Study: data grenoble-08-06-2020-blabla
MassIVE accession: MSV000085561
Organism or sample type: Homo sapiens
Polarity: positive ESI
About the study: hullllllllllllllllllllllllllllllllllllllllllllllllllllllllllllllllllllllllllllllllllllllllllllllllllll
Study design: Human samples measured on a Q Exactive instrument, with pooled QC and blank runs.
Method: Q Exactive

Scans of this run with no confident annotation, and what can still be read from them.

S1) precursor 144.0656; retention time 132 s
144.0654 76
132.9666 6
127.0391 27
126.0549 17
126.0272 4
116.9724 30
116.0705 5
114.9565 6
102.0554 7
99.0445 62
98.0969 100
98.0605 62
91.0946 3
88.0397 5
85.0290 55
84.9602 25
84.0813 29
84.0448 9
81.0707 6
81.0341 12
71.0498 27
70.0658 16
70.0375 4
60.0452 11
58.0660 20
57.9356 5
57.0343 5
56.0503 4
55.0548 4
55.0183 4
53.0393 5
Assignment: Mass differences fit NH3 to 127.0391, CH3NO to 99.0445, CH2O2 to 98.0605, C3H2O3 to 58.0660. Peaks explained: 127.0391 C6H7O3+, 99.0445 C5H7O2+, 98.0605 C5H8NO+, 85.0290 C4H5O2+, 71.0498 C4H7O+, 58.0660 C3H8N+. Ion formula C6H10NO3+; adduct and structure open.

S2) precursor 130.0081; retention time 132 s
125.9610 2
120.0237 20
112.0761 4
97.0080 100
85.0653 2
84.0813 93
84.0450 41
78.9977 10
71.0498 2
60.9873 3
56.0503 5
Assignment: Likely aluminium adduct ion: AlC3H5NO3+.

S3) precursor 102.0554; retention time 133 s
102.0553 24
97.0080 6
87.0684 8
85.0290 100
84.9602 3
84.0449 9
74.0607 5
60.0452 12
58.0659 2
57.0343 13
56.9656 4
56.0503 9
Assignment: Mass differences fit NH3 to 85.0290, C2H2O to 60.0452, CH3NO to 57.0343. Fragment formulas: 85.0290 C4H5O2+, 57.0343 C3H5O+. Ion C4H8NO2+, likely [M+H]+ of C4H7NO2; structure open.
Ranked candidates for C4H7NO2 [M+H]+: 27% Acetoacetamide, CC(=O)CC(N)=O; 73% not listed

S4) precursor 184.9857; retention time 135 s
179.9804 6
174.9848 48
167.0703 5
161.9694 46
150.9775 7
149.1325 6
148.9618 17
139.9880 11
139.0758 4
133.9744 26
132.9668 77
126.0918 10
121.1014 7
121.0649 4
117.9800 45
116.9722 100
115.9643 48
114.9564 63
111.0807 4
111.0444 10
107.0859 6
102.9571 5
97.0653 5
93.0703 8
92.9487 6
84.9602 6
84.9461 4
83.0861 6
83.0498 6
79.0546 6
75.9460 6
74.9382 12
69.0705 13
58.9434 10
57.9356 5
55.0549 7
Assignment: Reads as inorganic or metal-containing ion.

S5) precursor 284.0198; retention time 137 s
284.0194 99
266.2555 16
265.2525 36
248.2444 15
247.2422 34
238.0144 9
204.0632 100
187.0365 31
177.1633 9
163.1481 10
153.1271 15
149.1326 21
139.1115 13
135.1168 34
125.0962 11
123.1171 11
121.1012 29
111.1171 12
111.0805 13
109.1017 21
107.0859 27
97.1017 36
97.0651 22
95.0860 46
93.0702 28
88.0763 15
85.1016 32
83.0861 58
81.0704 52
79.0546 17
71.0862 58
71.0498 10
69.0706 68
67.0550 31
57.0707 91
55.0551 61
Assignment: Mass differences fit SO3 to 204.0632. Fragment formulas: 204.0632 C9H11NNaO3+, 83.0861 C6H11+, 81.0704 C6H9+, 69.0706 C5H9+, 57.0707 C4H9+, 55.0551 C4H7+. Ion C9H11NNaO6S+, likely [M+Na]+ of C9H11NO6S; structure open.
Ranked candidates for C9H11NO6S [M+Na]+: 15% tyrosine O-sulfate, NC(Cc1ccc(OS(=O)(=O)O)cc1)C(=O)O; 85% not listed

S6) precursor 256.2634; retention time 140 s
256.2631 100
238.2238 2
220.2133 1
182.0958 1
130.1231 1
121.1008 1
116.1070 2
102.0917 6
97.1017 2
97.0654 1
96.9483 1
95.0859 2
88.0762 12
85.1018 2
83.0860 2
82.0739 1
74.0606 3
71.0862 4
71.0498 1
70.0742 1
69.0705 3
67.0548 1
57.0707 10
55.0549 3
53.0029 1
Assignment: Assigned ions: 102.0917 C5H12NO+, 88.0762 C4H10NO+, 74.0606 C3H8NO+, 71.0862 C5H11+, 57.0707 C4H9+, 55.0549 C4H7+. [M+H]+ of C16H33NO; probably Palmitamide, CCCCCCCCCCCCCCCC(N)=O or a near isomer. Likely class: Fatty Acyls.
Ranked candidates for C16H33NO [M+H]+: 72% Palmitamide, CCCCCCCCCCCCCCCC(N)=O; 28% not listed

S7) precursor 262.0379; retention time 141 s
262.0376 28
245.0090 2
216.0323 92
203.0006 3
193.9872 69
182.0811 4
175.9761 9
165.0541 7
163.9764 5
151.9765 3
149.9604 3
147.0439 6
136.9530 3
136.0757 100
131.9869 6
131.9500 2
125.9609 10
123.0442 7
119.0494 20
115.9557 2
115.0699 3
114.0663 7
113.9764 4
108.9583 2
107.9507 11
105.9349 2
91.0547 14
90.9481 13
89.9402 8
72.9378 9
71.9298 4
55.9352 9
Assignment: Mass differences fit CH2O2 to 216.0323. Fragments: 216.0323 C8H10NO4S+, 136.0757 C8H10NO+, 119.0494 C8H7O+, 91.0547 C7H7+. [M+H]+ of C9H11NO6S, probably tyrosine O-sulfate, NC(Cc1ccc(OS(=O)(=O)O)cc1)C(=O)O. Likely class: Carboxylic acids and derivatives.
Ranked candidates for C9H11NO6S [M+H]+: 74% tyrosine O-sulfate, NC(Cc1ccc(OS(=O)(=O)O)cc1)C(=O)O; 5% N-sulfotyrosine, O=C(O)C(Cc1ccc(O)cc1)NS(=O)(=O)O; 21% not listed

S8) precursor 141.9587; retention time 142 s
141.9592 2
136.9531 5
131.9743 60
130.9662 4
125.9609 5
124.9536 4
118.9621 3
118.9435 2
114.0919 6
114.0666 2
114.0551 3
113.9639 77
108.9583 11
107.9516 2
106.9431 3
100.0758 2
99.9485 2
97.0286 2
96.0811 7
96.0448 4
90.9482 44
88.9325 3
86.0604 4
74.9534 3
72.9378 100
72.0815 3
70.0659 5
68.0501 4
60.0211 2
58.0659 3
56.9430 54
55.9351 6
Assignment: Reads as inorganic or metal-containing ion.
